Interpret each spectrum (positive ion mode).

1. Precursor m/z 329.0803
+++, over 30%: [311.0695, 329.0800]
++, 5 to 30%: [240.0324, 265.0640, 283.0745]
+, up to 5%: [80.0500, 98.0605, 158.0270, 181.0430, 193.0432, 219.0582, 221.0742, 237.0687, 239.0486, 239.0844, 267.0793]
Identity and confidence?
Likely formula C13H16N2O6S ([M+H]+, ion C13H17N2O6S+). Likely class: Carboxylic acids and derivatives. Retention time: 15.6 min.
Peak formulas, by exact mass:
329.0800 precursor
311.0695 C13H15N2O5S+ (H2O lost)
283.0745 C12H15N2O4S+ (CH2O2 lost)
267.0793 C12H15N2O3S+ (CH2O3 lost)
265.0640 C12H13N2O3S+ (CH2O2 + H2O lost)
240.0324 C10H10NO4S+ (C3H7NO2 lost)
239.0486 C10H11N2O3S+ (C3H6O3 lost)
193.0432 C9H9N2OS+
Structure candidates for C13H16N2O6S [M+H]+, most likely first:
O=C(O)C1=NC(C(=O)O)CC(C=CNC(CCS)C(=O)O)=C1 (in silico) 0.20
something else 0.80

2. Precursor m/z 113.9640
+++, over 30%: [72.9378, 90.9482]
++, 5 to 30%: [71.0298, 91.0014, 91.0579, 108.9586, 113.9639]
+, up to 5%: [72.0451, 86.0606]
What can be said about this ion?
Reads as iron adduct ion (FeC2H4NO+). Retention time: 15.7 min.

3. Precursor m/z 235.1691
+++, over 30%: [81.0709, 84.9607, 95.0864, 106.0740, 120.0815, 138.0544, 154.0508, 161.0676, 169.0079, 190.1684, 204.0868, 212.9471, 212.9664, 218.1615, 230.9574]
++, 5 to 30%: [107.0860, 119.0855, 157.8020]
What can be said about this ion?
Small ions: 119.0855 C9H11+, 107.0860 C8H11+. Retention time: 15.7 min.

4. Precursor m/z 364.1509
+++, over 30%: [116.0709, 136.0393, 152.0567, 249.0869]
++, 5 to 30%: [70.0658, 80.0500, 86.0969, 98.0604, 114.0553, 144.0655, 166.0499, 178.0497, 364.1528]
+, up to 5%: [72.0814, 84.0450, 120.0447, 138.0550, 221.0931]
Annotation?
Small ions: 144.0655 C6H10NO3+, 116.0709 C5H10NO2+, 114.0553 C5H8NO2+, 98.0604 C5H8NO+, 86.0969 C5H12N+, 80.0500 C5H6N+, 70.0658 C4H8N+. Possible markers: 70.0658 (proline immonium). Retention time: 15.6 min.

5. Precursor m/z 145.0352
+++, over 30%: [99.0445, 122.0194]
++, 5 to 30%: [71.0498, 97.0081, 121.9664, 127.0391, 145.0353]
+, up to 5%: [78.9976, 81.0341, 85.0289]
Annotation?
Unknown. Retention time: 15.7 min.

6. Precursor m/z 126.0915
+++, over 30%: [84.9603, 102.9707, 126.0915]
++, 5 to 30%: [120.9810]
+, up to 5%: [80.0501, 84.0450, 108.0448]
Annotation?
Composition C7H12NO+; not identified further. A better scan would help confirm this. Much of the strong signal is not assigned to this ion. Retention time: 15.7 min.

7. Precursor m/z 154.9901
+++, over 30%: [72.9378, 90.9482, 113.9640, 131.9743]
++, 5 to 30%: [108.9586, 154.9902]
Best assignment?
Likely inorganic or metal-containing ion. Retention time: 15.7 min.

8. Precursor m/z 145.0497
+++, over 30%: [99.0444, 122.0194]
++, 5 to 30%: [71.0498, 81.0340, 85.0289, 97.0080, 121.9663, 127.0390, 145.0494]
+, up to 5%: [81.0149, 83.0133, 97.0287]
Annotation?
Composition C6H9O4+; not identified further. A better scan would help confirm this. Retention time: 15.6 min.

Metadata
Organism: Streptomyces clavuligerus
Instrument: Q Exactive
Extract: methanol
Genotype: nocE overexpression
Project: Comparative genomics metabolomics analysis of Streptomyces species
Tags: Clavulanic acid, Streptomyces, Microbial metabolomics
